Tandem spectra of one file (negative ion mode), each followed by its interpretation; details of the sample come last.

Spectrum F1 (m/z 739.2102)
mz 145.0296; int 100; label C9H5O2-
mz 117.0347; int 48; label C8H5O-
mz 59.0139; int 8; label C2H3O2-
mz 739.2122; int 4; label C33H39O19- precursor
mz 121.0294; int 2
mz 679.1912; int 2
mz 61.9885; int 1
[M-H]- of C33H40O19; a weak lead is CC(=O)OCC1OC(OC2(COC(C)=O)OC(CO)C(OC(C)=O)C2OC(=O)C=Cc2ccc(O)cc2)C(OC(C)=O)C(OC(C)=O)C1OC(C)=O or something close to it. Confidence 0.51. CE 27.5.

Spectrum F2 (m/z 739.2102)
mz 145.0297; int 100; label C9H5O2-
mz 117.0347; int 47; label C8H5O-
mz 116.9287; int 23
mz 59.0140; int 9; label C2H3O2-
mz 121.0295; int 6; label C7H5O2-
mz 61.9884; int 5
mz 251.1654; int 4; label C15H23O3-
mz 739.2080; int 3; label C33H39O19- precursor
mz 135.0450; int 2
mz 163.0401; int 2
mz 99.9258; int 2
mz 679.1932; int 1
[M-H]- of C33H40O19; a weak lead is CC(=O)OCC1OC(OC2(COC(C)=O)OC(CO)C(OC(C)=O)C2OC(=O)C=Cc2ccc(O)cc2)C(OC(C)=O)C(OC(C)=O)C1OC(C)=O or something close to it. Confidence 0.51. CE 27.5.

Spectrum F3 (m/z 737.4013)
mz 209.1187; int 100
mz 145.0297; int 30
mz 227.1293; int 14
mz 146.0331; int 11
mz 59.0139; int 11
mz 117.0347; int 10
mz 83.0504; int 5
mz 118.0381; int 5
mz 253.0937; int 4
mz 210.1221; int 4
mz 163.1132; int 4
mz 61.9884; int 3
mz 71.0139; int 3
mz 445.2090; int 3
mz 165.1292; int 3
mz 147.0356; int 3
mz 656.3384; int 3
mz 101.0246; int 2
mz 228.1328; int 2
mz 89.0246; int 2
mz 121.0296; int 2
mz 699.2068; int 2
Low-mass fragments fit 83.0504 C5H7O-, 59.0139 C2H3O2-. Candidate ion formulas, none certain: C41H57N2O10- (score 0.24, explains 94%). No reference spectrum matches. CE 27.5.

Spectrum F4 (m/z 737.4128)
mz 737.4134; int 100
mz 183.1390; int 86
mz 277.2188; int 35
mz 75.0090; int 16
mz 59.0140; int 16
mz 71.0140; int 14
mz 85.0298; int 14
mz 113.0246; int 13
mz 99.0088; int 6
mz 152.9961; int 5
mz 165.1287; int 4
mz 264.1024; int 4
Low-mass fragments fit 165.1287 C11H17O-, 113.0246 C5H5O3-, 99.0088 C4H3O3-, 85.0298 C4H5O2-, 75.0090 C2H3O3-, 71.0140 C3H3O2-, 59.0140 C2H3O2-. Formula: undetermined. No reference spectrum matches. CE 27.5.

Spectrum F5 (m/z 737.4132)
mz 197.1186; int 100; label C11H17O3-
mz 737.4130; int 79; label C39H61O13- precursor
mz 277.2175; int 34; label C18H29O2-
mz 59.0139; int 7; label C2H3O2-
mz 179.1078; int 6; label C11H15O2-
mz 241.1081; int 5; label C12H17O5-
mz 71.0138; int 5; label C3H3O2-
mz 161.0974; int 4
mz 69.0346; int 4
mz 101.0245; int 4
mz 89.0245; int 4
mz 113.0245; int 3
mz 75.0087; int 3
mz 209.1186; int 2
mz 71.0504; int 2
mz 125.0975; int 2
mz 477.1990; int 2
mz 151.1130; int 2
mz 223.0982; int 2
mz 85.0297; int 2
mz 153.1288; int 2
mz 253.0929; int 2
Likely formula C39H62O13 ([M-H]-, ion C39H61O13-). Confidence 0.77. CE 27.5.

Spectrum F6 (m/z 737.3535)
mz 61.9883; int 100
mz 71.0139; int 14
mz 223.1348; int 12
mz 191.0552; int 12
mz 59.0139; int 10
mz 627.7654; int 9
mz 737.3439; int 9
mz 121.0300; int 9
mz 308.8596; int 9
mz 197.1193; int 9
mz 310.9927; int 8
Low-mass fragments fit 71.0139 C3H3O2-, 59.0139 C2H3O2-. Formula: undetermined. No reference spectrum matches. CE 27.5.

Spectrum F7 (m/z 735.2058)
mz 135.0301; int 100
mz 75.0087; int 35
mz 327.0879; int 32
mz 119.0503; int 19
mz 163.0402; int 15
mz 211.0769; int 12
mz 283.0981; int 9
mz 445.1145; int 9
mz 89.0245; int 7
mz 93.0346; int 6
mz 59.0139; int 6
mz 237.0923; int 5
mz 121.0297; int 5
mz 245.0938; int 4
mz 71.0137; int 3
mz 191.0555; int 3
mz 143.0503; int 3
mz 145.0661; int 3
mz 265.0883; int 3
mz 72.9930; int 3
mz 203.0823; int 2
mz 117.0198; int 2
Low-mass fragments fit 93.0346 C6H5O-, 89.0245 C3H5O3-, 75.0087 C2H3O3-, 59.0139 C2H3O2-. Candidate ion formulas, none certain: C24H39N4O22- (score 0.22, explains 100%). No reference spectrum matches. CE 27.5.

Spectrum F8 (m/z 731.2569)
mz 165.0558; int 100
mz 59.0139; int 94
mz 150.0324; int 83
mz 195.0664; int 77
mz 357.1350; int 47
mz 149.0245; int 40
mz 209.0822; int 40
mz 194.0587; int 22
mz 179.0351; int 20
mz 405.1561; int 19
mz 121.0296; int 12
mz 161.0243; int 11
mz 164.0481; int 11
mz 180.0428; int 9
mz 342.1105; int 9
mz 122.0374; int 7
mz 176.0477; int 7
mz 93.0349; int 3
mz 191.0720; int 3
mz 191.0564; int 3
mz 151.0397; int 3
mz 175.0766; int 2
Low-mass fragments fit 59.0139 C2H3O2-. Candidate ion formulas, none certain: C36H43O16- (score 0.49, explains 100%). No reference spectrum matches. CE 27.5.

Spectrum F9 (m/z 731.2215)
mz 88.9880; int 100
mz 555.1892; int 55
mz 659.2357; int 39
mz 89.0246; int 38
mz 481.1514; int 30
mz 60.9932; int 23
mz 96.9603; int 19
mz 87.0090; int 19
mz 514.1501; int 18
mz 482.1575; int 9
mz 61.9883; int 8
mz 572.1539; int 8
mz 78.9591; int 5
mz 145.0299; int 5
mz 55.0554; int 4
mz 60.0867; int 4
Precursor loses C6H8O6 to 555.1892. Low-mass fragments fit 89.0246 C3H5O3-, 87.0090 C3H3O3-. Possible markers: 89.0246 (lactate). Formula: undetermined. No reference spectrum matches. CE 27.5.

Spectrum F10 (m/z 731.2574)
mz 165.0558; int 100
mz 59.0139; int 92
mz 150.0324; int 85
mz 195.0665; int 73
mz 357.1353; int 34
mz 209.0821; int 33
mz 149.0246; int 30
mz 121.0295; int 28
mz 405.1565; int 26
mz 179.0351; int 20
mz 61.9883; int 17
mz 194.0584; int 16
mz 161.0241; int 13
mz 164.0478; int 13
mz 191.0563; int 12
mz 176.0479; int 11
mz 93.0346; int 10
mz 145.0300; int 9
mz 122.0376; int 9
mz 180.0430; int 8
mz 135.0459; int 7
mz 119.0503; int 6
Low-mass fragments fit 93.0346 C6H5O-, 59.0139 C2H3O2-. Candidate ion formulas, none certain: C36H43O16- (score 0.43, explains 96%). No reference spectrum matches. CE 27.5.

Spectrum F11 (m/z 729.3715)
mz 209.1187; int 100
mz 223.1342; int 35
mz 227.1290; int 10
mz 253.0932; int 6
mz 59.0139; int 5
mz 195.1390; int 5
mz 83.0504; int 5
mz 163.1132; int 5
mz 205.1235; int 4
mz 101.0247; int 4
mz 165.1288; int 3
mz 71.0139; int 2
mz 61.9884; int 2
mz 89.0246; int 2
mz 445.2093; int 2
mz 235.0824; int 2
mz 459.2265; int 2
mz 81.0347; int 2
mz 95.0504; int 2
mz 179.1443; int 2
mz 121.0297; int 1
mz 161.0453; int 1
Candidate ion formulas, none certain: C36H57O15- (score 0.51, explains 94%). Assuming C36H57O15-: fragment formulas: 253.0932 C9H17O8-, 227.1290 C12H19O4-, 223.1342 C13H19O3-, 209.1187 C12H17O3-, 205.1235 C13H17O2-, 195.1390 C12H19O2-, 163.1132 C11H15O-, 83.0504 C5H7O-, 59.0139 C2H3O2-. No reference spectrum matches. CE 27.5.

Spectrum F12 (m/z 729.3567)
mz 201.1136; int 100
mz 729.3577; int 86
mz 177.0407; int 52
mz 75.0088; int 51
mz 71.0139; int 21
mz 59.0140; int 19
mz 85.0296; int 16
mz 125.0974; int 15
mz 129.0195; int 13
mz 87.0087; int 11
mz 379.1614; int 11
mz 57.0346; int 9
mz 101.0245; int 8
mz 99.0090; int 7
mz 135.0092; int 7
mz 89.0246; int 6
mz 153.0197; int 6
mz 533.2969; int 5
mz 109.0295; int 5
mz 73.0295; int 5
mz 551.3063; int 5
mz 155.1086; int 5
Low-mass fragments fit 129.0195 C5H5O4-, 125.0974 C8H13O-, 109.0295 C6H5O2-, 101.0245 C4H5O3-, 99.0090 C4H3O3-, 89.0246 C3H5O3-, 87.0087 C3H3O3-, 85.0296 C4H5O2-, 75.0088 C2H3O3-, 71.0139 C3H3O2-, 59.0140 C2H3O2-, 57.0346 C3H5O-. Formula: undetermined. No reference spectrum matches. CE 27.5.

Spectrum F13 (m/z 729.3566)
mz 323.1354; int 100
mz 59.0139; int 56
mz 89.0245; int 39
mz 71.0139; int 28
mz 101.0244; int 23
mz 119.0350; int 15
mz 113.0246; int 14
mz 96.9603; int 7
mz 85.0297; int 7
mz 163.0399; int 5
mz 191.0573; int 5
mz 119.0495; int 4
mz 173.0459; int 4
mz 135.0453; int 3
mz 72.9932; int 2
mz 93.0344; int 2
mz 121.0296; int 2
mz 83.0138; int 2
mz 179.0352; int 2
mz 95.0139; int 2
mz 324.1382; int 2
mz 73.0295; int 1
Low-mass fragments fit 119.0350 C4H7O4-, 113.0246 C5H5O3-, 101.0244 C4H5O3-, 89.0245 C3H5O3-, 85.0297 C4H5O2-, 71.0139 C3H3O2-, 59.0139 C2H3O2-. Possible markers: 89.0245 (lactate). Formula: undetermined. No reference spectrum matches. CE 27.5.

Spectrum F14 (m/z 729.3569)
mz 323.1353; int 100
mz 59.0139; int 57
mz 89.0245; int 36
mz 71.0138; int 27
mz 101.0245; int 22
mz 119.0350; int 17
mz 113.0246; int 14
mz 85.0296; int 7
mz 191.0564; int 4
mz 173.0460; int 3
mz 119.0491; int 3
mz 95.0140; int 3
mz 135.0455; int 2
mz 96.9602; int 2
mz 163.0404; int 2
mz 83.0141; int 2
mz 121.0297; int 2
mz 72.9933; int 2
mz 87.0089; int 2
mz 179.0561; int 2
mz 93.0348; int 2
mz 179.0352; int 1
Candidate ion formulas, none certain: C32H57O18- (score 0.53, explains 95%). Assuming C32H57O18-: fragment formulas: 323.1353 C13H23O9-, 191.0564 C7H11O6-, 119.0350 C4H7O4-, 113.0246 C5H5O3-, 101.0245 C4H5O3-, 89.0245 C3H5O3-, 85.0296 C4H5O2-, 71.0138 C3H3O2-, 59.0139 C2H3O2-. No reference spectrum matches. CE 27.5.

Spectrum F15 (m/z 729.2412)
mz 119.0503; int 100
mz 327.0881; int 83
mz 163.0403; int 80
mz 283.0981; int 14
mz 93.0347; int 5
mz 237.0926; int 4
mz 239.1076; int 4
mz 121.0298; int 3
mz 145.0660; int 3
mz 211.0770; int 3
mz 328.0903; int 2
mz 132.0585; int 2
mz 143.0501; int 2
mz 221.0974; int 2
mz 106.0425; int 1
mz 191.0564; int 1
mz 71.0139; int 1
Candidate ion formulas, none certain: C36H41O16- (score 0.54, explains 100%). If right, neutral C36H42O16, [M-H]-. Assuming C36H41O16-: fragments: 327.0881 C18H15O6-, 283.0981 C17H15O4-, 163.0403 C9H7O3-, 119.0503 C8H7O-, 93.0347 C6H5O-. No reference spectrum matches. CE 27.5.

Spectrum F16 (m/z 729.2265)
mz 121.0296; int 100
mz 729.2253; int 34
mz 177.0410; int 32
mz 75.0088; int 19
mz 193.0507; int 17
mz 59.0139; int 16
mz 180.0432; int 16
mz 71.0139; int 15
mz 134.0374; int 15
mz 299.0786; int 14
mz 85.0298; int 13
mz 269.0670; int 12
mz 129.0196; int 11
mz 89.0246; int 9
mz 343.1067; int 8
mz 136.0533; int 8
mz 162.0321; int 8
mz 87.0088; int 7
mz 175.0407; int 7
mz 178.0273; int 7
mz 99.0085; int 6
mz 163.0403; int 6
Low-mass fragments fit 129.0196 C5H5O4-, 99.0085 C4H3O3-, 89.0246 C3H5O3-, 87.0088 C3H3O3-, 85.0298 C4H5O2-, 75.0088 C2H3O3-, 71.0139 C3H3O2-, 59.0139 C2H3O2-. Candidate ion formulas, none certain: C32H41O19- (score 0.50, explains 96%). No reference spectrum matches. CE 27.5.

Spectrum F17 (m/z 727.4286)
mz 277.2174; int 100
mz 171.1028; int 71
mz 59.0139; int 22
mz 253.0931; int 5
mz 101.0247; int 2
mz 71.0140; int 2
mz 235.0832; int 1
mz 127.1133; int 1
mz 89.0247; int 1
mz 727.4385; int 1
Low-mass fragments fit 171.1028 C9H15O3-, 59.0139 C2H3O2-. Candidate ion formulas, none certain: C38H63O13- (score 0.43, explains 100%). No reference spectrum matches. CE 27.5.

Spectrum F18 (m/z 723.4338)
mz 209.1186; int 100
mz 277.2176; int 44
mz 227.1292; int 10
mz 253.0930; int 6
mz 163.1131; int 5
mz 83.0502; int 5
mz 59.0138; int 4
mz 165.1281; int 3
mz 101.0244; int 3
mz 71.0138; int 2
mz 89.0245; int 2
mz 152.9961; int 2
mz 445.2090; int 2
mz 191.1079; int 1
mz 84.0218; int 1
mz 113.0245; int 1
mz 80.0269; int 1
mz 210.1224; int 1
Candidate ion formulas, none certain: C39H63O12- (score 0.44, explains 95%); C40H59N4O8- (score 0.14, explains 97%). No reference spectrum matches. CE 27.5.

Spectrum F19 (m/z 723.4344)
mz 183.1392; int 100; label C11H19O2-
mz 723.4319; int 57; label C39H63O12- precursor
mz 277.2176; int 29; label C18H29O2-
mz 209.1187; int 20; label C12H17O3-
mz 152.9962; int 7
mz 487.1952; int 6
mz 165.1287; int 6; label C11H17O-
mz 59.0139; int 5; label C2H3O2-
mz 227.1294; int 5; label C12H19O4-
mz 78.9591; int 5
mz 71.0139; int 4; label C3H3O2-
mz 463.2192; int 4
mz 101.0243; int 4
mz 253.0929; int 3
mz 89.0243; int 2
mz 113.0245; int 2
mz 253.2173; int 2
mz 235.0828; int 2
mz 161.0456; int 1
mz 163.1130; int 1
mz 445.2101; int 1
mz 83.0507; int 1
Ion formula probably C39H63O12-. Confidence 0.50. CE 27.5.

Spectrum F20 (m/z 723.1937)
mz 211.0768; int 100; label C14H11O2-
mz 212.0803; int 38
mz 173.0457; int 31; label C7H9O5-
mz 93.0346; int 20; label C6H5O-
mz 121.0297; int 16; label C7H5O2-
mz 210.0693; int 8
mz 191.0563; int 8; label C7H11O6-
mz 723.1983; int 8; label C36H35O16- precursor
mz 295.0828; int 7; label C14H15O7-
mz 327.0875; int 7; label C18H15O6-
mz 119.0504; int 7; label C8H7O-
mz 265.0870; int 6; label C17H13O3-
mz 135.0302; int 6; label C4H7O5-
mz 71.0138; int 5; label C3H3O2-
mz 143.0503; int 5; label C10H7O-
mz 163.0406; int 5; label C9H7O3-
mz 59.0139; int 5; label C2H3O2-
mz 75.0087; int 4; label C2H3O3-
mz 137.0245; int 4
mz 205.0508; int 4
mz 190.0276; int 4
mz 145.0297; int 3
Ion formula probably C36H35O16-. Confidence 0.59. CE 27.5.
Chance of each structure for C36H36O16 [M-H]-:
- CCC1(C)OC(=O)C(C=CC=CC=C2C(=O)OC3(CCC4(CC3)OC(=O)C(=CC=CC=CC3=C(O)OC(C)(CC)OC3=O)C(=O)O4)OC2=O)=C(O)O1, p=0.15
- not listed, p=0.85

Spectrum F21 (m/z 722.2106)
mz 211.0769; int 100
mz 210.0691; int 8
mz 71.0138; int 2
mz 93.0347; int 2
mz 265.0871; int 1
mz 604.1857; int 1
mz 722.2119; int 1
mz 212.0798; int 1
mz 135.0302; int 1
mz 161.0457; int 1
Formula: undetermined. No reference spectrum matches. CE 27.5.

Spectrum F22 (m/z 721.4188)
mz 225.1136; int 100; label C12H17O4-
mz 59.0139; int 61; label C2H3O2-
mz 277.2176; int 44; label C18H29O2-
mz 207.1030; int 38; label C12H15O3-
mz 461.2043; int 16; label C21H33O11-
mz 163.1126; int 13; label C11H15O-
mz 71.0138; int 6; label C3H3O2-
mz 408.0030; int 4
mz 721.4144; int 4; label C39H61O12- precursor
mz 334.7492; int 4
mz 253.0919; int 4
mz 109.0665; int 4
mz 473.8085; int 3
mz 95.0501; int 3
mz 189.0918; int 3
mz 197.1494; int 3
mz 389.8128; int 3
mz 202.0552; int 3
mz 405.3160; int 3
mz 77.0783; int 3
mz 392.6672; int 3
Ion formula probably C39H61O12-. Confidence 0.58. CE 27.5.

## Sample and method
Source given for the study: Prunus persica
Instrument: Q Exactive
Title: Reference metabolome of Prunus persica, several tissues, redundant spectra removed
